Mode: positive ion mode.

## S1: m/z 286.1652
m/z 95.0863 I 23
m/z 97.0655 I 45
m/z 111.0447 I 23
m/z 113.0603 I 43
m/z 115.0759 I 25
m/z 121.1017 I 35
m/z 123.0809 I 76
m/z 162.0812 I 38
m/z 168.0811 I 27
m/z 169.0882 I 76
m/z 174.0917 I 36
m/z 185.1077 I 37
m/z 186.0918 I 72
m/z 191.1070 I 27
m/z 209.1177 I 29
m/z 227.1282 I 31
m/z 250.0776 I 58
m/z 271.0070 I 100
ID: By mass alone: 123.0809 C8H11O+, 121.1017 C9H13+, 115.0759 C6H11O2+, 113.0603 C6H9O2+, 111.0447 C6H7O2+, 97.0655 C6H9O+, 95.0863 C7H11+. tR 14.4 min.

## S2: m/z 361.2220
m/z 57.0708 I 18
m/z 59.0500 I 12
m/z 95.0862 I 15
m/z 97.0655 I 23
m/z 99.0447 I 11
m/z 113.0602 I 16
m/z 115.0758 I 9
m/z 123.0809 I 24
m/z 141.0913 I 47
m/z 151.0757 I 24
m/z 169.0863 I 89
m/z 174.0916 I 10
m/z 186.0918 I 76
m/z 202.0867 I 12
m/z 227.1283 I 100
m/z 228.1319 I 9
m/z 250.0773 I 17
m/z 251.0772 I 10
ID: Best ion formula, uncertain: C18H33O7+. tR 14.4 min.
Fragment ions: 227.1283 = C12H19O4+; 169.0863 = C9H13O3+; 151.0757 = C9H11O2+; 141.0913 = C8H13O2+; 123.0809 = C8H11O+; 115.0758 = C6H11O2+; 113.0602 = C6H9O2+; 99.0447 = C5H7O2+; 97.0655 = C6H9O+; 95.0862 = C7H11+; 59.0500 = C3H7O+; 57.0708 = C4H9+

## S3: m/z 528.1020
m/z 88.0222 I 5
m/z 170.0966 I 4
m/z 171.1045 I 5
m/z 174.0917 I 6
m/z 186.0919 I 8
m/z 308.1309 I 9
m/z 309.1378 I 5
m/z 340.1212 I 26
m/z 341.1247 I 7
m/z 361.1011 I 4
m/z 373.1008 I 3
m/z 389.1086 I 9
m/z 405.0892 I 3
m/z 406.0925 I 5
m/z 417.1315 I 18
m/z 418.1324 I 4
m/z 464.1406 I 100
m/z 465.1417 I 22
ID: Tentative formulas, best first: C16H27NNaO15S+ 0.09. tR 14.4 min.

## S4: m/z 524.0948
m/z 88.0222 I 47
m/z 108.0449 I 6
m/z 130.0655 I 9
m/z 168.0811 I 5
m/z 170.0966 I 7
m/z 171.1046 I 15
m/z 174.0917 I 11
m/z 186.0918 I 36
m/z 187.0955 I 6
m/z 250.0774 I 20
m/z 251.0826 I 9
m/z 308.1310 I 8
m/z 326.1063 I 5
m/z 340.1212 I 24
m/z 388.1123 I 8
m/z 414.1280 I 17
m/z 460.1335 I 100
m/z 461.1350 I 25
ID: Tentative formulas, best first: C25H22N3O6S2+ 0.11. By mass alone: 130.0655 C9H8N+, 108.0449 C6H6NO+. tR 14.4 min.

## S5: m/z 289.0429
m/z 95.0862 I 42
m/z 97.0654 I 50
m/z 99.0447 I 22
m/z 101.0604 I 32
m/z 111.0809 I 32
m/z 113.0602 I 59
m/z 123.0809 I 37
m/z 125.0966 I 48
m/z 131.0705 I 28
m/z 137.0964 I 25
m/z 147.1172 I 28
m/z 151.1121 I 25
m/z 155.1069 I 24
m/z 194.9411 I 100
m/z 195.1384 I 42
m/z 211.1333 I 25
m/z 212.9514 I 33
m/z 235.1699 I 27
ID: By mass alone: 99.0447 C5H7O2+. tR 14.4 min.

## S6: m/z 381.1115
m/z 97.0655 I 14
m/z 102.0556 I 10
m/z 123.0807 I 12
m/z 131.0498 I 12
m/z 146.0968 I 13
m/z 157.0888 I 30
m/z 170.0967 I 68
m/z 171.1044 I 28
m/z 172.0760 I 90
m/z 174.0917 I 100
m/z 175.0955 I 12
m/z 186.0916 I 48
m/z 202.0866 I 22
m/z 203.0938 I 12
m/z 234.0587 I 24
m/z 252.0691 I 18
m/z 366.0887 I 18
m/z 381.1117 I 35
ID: [M+H]+ of C17H20N2O6S; best candidate, uncertain: CN(C)c1cccc2c(S(=O)(=O)NC(CCC(=O)O)C(=O)O)cccc12. Class: Carboxylic acids and derivatives. tR 14.4 min.
Ranked candidates for C17H20N2O6S [M+H]+: CN(C)c1cccc2c(S(=O)(=O)NC(CCC(=O)O)C(=O)O)cccc12: 54%; none of these: 46%
Fragment ions: 381.1117 = C17H21N2O6S+ (precursor); 366.0887 = C16H18N2O6S+•; 252.0691 = C12H14NO3S+; 234.0587 = C12H12NO2S+; 202.0866 = C12H12NO2+; 186.0916 = C12H12NO+; 172.0760 = C11H10NO+; 157.0888 = C11H11N+•; 146.0968 = C10H12N+; 131.0498 = C9H7O+; 123.0807 = C8H11O+; 102.0556 = C4H8NO2+; 97.0655 = C6H9O+

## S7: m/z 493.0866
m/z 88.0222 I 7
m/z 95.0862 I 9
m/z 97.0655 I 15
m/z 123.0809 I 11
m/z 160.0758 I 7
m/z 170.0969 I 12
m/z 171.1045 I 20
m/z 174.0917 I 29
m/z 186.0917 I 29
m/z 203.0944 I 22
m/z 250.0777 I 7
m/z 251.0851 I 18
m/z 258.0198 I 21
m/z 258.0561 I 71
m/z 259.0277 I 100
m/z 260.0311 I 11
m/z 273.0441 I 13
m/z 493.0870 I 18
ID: By mass alone: 123.0809 C8H11O+, 97.0655 C6H9O+, 95.0862 C7H11+. tR 14.4 min.

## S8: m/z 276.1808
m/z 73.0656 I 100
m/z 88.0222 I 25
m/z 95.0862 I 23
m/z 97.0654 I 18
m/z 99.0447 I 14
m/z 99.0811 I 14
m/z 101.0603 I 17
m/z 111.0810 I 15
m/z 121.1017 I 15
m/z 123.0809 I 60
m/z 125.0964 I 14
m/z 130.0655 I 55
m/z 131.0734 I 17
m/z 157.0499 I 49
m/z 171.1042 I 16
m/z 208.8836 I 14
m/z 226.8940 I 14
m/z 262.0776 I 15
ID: Best ion formula, uncertain: C13H26NO5+. tR 14.4 min.
Fragment ions: 125.0964 = C8H13O+; 123.0809 = C8H11O+; 121.1017 = C9H13+; 111.0810 = C7H11O+; 101.0603 = C5H9O2+; 99.0811 = C6H11O+; 99.0447 = C5H7O2+; 97.0654 = C6H9O+; 95.0862 = C7H11+; 73.0656 = C4H9O+

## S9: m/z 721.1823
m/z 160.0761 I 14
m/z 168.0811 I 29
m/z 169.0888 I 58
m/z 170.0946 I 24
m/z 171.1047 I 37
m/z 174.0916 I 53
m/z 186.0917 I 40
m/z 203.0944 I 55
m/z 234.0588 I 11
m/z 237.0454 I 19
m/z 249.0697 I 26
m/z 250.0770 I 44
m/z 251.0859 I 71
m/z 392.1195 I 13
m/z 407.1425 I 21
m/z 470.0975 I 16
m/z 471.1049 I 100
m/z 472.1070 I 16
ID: No confident match or formula. tR 14.4 min.

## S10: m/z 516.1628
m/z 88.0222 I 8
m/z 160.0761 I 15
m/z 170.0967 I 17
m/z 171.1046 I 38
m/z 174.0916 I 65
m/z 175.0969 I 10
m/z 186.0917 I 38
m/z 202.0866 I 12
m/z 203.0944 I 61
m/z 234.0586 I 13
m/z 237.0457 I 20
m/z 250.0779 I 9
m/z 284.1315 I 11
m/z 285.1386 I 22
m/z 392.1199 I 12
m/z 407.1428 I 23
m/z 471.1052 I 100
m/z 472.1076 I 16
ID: Tentative formulas, best first: C25H30N3O5S2+ 0.22. Precursor loses C2H7N to 471.1052. tR 14.4 min.

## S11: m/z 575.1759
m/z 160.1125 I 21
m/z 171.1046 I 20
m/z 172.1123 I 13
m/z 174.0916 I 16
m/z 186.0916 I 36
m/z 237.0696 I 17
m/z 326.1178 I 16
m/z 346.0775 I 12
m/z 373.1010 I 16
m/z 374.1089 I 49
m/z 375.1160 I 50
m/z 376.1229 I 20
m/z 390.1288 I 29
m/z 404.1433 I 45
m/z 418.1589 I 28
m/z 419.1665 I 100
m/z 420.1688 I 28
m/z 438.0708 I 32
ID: By mass alone: 172.1123 C12H14N+, 160.1125 C11H14N+. tR 14.4 min.

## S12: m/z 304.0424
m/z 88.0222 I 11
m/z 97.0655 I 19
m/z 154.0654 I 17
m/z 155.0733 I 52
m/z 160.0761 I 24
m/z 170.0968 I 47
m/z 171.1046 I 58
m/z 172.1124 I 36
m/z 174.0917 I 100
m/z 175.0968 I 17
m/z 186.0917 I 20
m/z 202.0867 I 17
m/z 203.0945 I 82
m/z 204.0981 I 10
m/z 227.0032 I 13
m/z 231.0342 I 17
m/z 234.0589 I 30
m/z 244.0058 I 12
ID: By mass alone: 97.0655 C6H9O+. tR 14.4 min.

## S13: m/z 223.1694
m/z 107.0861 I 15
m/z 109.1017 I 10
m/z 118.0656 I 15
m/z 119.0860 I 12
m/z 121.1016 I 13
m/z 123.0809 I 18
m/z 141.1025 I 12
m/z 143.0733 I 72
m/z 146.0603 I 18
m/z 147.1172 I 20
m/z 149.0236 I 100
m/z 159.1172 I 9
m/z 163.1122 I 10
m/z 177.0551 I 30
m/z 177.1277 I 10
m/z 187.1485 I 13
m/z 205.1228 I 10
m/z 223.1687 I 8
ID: Best ion formula, uncertain: C14H23O2+. This spectrum alone may not be enough to confirm it. Much of the strong signal is not assigned to this ion. tR 14.4 min.

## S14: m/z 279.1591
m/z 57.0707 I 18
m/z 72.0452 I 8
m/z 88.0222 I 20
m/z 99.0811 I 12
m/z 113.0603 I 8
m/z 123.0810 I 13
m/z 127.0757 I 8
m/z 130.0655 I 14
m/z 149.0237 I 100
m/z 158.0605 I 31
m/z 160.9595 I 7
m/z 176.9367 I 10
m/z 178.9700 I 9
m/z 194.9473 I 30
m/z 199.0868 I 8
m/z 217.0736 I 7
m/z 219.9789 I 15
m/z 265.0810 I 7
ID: Likely formula C16H22O4 ([M+H]+, ion C16H23O4+). Class: Benzene and substituted derivatives. tR 14.4 min.
Ranked candidates for C16H22O4 [M+H]+: Diisobutyl phthalate, CC(C)COC(=O)c1ccccc1C(=O)OCC(C)C: 8%; Dibutyl phthalate, CCCCOC(=O)c1ccccc1C(=O)OCCCC: 5%; Octyl hydrogen phthalate, CCCCCCCCOC(=O)c1ccccc1C(=O)O: 5%; none of these: 82%
Fragment ions: 149.0237 = C8H5O3+; 127.0757 = C7H11O2+; 123.0810 = C8H11O+; 113.0603 = C6H9O2+; 99.0811 = C6H11O+; 57.0707 = C4H9+

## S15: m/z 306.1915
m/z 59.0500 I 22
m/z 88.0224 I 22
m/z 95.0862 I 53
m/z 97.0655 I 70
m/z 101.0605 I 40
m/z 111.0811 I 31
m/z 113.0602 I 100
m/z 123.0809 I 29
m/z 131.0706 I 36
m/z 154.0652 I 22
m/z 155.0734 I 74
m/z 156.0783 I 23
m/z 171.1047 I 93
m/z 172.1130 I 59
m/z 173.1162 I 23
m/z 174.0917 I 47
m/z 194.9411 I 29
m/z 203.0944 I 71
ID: Best ion formula, uncertain: C14H28NO6+. tR 14.4 min.
Fragment ions: 172.1130 = C12H14N+; 155.0734 = C11H9N+•; 154.0652 = C11H8N+; 131.0706 = C6H11O3+; 123.0809 = C8H11O+; 113.0602 = C6H9O2+; 111.0811 = C7H11O+; 101.0605 = C5H9O2+; 97.0655 = C6H9O+; 95.0862 = C7H11+; 59.0500 = C3H7O+

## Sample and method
Source given for the study: environmental samples
Sample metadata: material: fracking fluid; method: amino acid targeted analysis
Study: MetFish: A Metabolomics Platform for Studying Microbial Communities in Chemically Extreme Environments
